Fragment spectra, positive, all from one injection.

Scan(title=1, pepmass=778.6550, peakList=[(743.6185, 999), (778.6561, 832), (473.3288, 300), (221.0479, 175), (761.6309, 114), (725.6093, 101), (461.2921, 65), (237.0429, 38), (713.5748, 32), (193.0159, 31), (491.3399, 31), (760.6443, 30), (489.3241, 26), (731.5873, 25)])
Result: Precursor loses NH3 to 761.6309, H2O + NH3 to 743.6185. It comes off at 561 s.

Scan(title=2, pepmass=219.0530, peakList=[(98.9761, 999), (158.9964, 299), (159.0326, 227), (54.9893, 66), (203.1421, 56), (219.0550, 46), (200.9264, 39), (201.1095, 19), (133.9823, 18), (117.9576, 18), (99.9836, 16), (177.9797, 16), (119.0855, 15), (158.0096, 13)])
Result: Reads as metal adduct ion. It comes off at 573 s.

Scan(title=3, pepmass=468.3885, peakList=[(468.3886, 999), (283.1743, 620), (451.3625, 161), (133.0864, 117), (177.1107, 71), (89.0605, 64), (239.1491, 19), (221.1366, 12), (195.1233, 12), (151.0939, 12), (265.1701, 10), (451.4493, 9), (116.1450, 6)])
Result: Tentatively Hexaethylene glycol monododecyl ether, CCCCCCCCCCCCOCCOCCOCCOCCOCCOCCO or a related isomer (C24H50O7, [M+NH4]+). Likely class: Organooxygen compounds. It comes off at 574 s.
Ranked candidates for C24H50O7 [M+NH4]+: Hexaethylene glycol monododecyl ether, CCCCCCCCCCCCOCCOCCOCCOCCOCCOCCO, p=27% | CCCCCCCCCCC(C)OCCOCCOCCOCCOCCOCCO (in silico), p=4% | CCCCCCCC(CCCC)OCCOCCOCCOCCOCCOCCO, p=3% | not listed, p=66%
Peaks: 283.1743 C12H27O7+ | 451.3625 C24H51O7+ (NH3 lost) | 468.3886 C24H54NO7+ precursor

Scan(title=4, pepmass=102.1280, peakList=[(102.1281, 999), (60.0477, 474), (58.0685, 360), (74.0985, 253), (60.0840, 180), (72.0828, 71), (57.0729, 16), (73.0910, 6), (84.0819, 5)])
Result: Tentative composition C6H16N+. Much of the strong signal is not assigned to this ion. It comes off at 579 s.

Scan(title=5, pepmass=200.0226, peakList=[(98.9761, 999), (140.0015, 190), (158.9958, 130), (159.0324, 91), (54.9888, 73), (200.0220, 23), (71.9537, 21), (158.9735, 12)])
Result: Probably not a sample metabolite as such: calcium adduct ion, CaC6H10NO4+. It comes off at 580 s.

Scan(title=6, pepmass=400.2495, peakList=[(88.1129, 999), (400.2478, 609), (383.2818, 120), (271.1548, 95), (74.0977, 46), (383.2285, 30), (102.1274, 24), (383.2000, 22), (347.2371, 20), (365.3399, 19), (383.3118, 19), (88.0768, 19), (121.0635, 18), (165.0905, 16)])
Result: Candidate ion formulas, none certain: C24H34NO4+, score 0.14. Small ions: 88.1129 C5H14N+. It comes off at 582 s.

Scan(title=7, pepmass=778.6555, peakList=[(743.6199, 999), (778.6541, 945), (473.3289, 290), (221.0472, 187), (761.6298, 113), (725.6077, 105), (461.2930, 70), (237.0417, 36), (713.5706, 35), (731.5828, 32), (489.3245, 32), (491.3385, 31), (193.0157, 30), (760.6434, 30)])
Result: Precursor loses NH3 to 761.6298, H2O + NH3 to 743.6199. It comes off at 586 s.

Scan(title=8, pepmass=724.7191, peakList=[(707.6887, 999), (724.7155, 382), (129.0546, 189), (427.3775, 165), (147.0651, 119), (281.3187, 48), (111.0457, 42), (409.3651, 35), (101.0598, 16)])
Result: Candidate ion formulas, none certain: C46H94NO4+, score 0.85. The first would be C46H90O4 as [M+NH4]+. Under C46H94NO4+: assigned ions: 707.6887 C46H91O4+, 427.3775 C26H51O4+, 281.3187 C20H41+, 147.0651 C6H11O4+, 129.0546 C6H9O3+. It comes off at 623 s.

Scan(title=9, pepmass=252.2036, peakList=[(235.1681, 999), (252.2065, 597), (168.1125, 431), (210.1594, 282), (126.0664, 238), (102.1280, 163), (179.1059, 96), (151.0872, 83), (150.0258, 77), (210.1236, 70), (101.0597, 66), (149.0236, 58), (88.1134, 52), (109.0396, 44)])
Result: Tentative composition C14H26N3O+. It comes off at 660 s.
Ranked candidates for C14H27N3O2 [M+H-H2O]+: pramiracetam, CC(C)N(CCNC(=O)CN1CCCC1=O)C(C)C, p=19% | not listed, p=81%
Peaks: 102.1280 C6H16N+ | 109.0396 C5H5N2O+ | 126.0664 C5H8N3O+ | 151.0872 C8H11N2O+ | 168.1125 C8H14N3O+ (C6H12 lost) | 210.1594 C11H20N3O+ (C3H6 lost) | 252.2065 C14H26N3O+ precursor

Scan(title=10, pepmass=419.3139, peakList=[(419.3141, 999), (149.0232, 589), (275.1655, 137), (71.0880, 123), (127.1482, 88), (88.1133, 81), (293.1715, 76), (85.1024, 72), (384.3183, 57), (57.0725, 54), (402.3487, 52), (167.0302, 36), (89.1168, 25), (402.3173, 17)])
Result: Tentative composition C26H43O4+. The call may need more than this one scan. It comes off at 672 s.
Peaks: 127.1482 C9H19+ | 149.0232 C8H5O3+ | 275.1655 C17H23O3+ | 419.3141 C26H43O4+ precursor

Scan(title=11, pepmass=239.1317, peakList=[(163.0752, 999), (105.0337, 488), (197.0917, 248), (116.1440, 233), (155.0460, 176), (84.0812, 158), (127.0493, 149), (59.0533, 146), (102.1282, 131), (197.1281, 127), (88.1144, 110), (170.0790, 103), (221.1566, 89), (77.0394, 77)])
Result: Small ions: 84.0812 C5H10N+, 77.0394 C6H5+. Commonly read as 84.0812 (lysine or pipecolate immonium), though other structures fit. It comes off at 681 s.

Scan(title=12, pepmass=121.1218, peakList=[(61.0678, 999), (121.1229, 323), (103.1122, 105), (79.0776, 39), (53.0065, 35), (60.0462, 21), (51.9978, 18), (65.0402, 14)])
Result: Tentative composition C6H17O2+. Much of the strong signal is not assigned to this ion. It comes off at 708 s.

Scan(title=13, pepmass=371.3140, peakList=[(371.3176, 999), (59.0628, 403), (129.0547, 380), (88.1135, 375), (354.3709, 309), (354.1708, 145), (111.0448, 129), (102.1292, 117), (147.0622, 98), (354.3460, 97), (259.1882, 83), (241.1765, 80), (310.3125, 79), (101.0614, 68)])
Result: The ion is C22H43O4+. A better scan would help confirm this. It comes off at 740 s.

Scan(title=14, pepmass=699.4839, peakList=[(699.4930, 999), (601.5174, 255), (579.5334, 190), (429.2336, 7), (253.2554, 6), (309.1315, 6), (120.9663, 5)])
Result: Candidate ion formulas, none certain: C39H73O6P2+, score 0.14. It comes off at 785 s.

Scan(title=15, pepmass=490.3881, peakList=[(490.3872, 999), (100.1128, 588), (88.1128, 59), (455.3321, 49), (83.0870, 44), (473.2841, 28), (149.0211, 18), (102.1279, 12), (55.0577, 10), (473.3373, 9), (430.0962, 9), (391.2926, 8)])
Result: Likely formula C30H51NO4 ([M+H]+, ion C30H52NO4+). It comes off at 805 s.
Peaks: 88.1128 C5H14N+ | 100.1128 C6H14N+ | 490.3872 C30H52NO4+ precursor

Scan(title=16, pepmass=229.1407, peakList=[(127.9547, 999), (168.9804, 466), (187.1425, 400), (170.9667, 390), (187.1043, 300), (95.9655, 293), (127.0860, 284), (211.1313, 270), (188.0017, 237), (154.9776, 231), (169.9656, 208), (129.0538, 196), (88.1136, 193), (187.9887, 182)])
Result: Precursor loses H2O to 211.1313. It comes off at 836 s.

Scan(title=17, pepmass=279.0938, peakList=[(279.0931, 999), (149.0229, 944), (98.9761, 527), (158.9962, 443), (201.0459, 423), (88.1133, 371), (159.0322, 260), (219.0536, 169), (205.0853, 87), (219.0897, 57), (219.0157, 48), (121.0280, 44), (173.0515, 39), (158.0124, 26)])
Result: The ion is C18H16OP+. Much of the strong signal is not assigned to this ion. It comes off at 859 s.

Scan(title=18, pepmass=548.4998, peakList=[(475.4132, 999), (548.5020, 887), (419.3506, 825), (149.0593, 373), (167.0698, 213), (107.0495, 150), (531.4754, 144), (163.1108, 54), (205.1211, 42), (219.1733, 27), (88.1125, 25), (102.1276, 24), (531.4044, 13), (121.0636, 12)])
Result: Tentatively Irganox 1076, CCCCCCCCCCCCCCCCCCOC(=O)CCc1cc(C(C)(C)C)c(O)c(C(C)(C)C)c1 or a related isomer (C35H62O3, [M+NH4]+). It comes off at 894 s.
Ranked candidates for C35H62O3 [M+NH4]+: Irganox 1076, CCCCCCCCCCCCCCCCCCOC(=O)CCc1cc(C(C)(C)C)c(O)c(C(C)(C)C)c1, p=54% | octadecyl 3-(2,3-ditert-butyl-4-hydroxyphenyl)propanoate, CCCCCCCCCCCCCCCCCCOC(=O)CCc1ccc(O)c(C(C)(C)C)c1C(C)(C)C, p=3% | not listed, p=43%
Peaks: 107.0495 C7H7O+ | 149.0593 C9H9O2+ | 163.1108 C11H15O+ | 167.0698 C9H11O3+ | 205.1211 C13H17O2+ | 419.3506 C27H47O3+ | 475.4132 C31H55O3+ (C4H11N lost) | 531.4754 C35H63O3+ (NH3 lost) | 548.5020 C35H66NO3+ precursor

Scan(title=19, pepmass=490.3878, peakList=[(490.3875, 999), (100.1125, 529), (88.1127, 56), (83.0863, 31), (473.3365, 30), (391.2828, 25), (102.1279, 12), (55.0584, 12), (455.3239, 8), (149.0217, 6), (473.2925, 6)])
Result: Likely formula C30H51NO4 ([M+H]+, ion C30H52NO4+). It comes off at 915 s.
Peaks: 83.0863 C6H11+ | 88.1127 C5H14N+ | 100.1125 C6H14N+ | 391.2828 C24H39O4+ (C6H13N lost) | 490.3875 C30H52NO4+ precursor

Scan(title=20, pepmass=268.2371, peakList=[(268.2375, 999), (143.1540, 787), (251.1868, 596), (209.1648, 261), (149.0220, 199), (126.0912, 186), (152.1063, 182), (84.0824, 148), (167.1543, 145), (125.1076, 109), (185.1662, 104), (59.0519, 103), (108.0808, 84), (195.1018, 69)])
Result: Precursor loses C3H9N to 209.1648. Small ions: 167.1543 C10H19N2+, 143.1540 C8H19N2+, 125.1076 C7H13N2+, 108.0808 C7H10N+. It comes off at 1020 s.

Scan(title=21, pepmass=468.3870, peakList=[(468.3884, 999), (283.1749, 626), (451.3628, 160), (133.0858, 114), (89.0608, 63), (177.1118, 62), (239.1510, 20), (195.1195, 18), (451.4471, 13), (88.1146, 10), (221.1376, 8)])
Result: Tentatively Hexaethylene glycol monododecyl ether, CCCCCCCCCCCCOCCOCCOCCOCCOCCOCCO or a related isomer (C24H50O7, [M+NH4]+). Likely class: Organooxygen compounds. It comes off at 1030 s.
Ranked candidates for C24H50O7 [M+NH4]+: Hexaethylene glycol monododecyl ether, CCCCCCCCCCCCOCCOCCOCCOCCOCCOCCO, p=27% | CCCCCCCCCCC(C)OCCOCCOCCOCCOCCOCCO (in silico), p=4% | CCCCCCCC(CCCC)OCCOCCOCCOCCOCCOCCO, p=3% | not listed, p=66%
Peaks: 283.1749 C12H27O7+ | 451.3628 C24H51O7+ (NH3 lost) | 468.3884 C24H54NO7+ precursor

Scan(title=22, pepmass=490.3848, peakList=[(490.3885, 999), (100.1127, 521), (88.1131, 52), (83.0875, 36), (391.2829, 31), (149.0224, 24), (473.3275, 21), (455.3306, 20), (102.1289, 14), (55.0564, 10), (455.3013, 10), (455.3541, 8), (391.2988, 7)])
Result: Likely formula C30H51NO4 ([M+H]+, ion C30H52NO4+). It comes off at 1043 s.
Peaks: 88.1131 C5H14N+ | 100.1127 C6H14N+ | 149.0224 C8H5O3+ | 391.2829 C24H39O4+ (C6H13N lost) | 490.3885 C30H52NO4+ precursor

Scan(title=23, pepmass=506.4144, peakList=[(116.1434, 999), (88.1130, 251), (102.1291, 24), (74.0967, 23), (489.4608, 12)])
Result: Small ions: 116.1434 C7H18N+, 88.1130 C5H14N+. It comes off at 1046 s.

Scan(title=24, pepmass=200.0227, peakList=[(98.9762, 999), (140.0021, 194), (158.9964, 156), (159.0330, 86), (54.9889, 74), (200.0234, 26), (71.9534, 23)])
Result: Probably not a sample metabolite as such: calcium adduct ion, CaC6H10NO4+. It comes off at 1066 s.

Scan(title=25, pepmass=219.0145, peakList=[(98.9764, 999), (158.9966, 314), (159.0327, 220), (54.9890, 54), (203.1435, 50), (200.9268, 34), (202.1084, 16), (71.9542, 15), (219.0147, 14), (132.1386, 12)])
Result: Probably not a sample metabolite as such: calcium adduct ion, CaC4H9N3O5+. It comes off at 1067 s.

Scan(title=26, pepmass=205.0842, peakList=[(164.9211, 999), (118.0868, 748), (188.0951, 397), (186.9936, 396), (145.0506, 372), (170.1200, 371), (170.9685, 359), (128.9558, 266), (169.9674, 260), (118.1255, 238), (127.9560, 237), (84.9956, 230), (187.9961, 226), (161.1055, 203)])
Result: Small ions: 118.0868 C5H12NO2+. It comes off at 1070 s.

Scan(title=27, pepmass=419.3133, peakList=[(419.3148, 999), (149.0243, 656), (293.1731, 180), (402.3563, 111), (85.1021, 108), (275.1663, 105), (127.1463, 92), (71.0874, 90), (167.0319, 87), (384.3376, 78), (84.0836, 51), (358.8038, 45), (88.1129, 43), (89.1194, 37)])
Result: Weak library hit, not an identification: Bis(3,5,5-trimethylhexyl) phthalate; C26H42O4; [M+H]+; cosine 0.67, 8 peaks. Small ions: 88.1129 C5H14N+, 85.1021 C6H13+. It comes off at 1070 s.

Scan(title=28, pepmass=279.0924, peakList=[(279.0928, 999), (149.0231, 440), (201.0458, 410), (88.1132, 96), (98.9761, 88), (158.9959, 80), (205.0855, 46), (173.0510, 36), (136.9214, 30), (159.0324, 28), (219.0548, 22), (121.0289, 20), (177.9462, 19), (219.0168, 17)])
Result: The ion is C18H16OP+. It comes off at 1075 s.

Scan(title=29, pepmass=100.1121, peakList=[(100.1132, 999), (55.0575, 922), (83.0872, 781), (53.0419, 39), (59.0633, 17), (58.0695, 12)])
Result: The ion is C6H14N+. It comes off at 1077 s.

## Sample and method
Sample: material: lipid standards; method: positive mode; run type: standard
Study: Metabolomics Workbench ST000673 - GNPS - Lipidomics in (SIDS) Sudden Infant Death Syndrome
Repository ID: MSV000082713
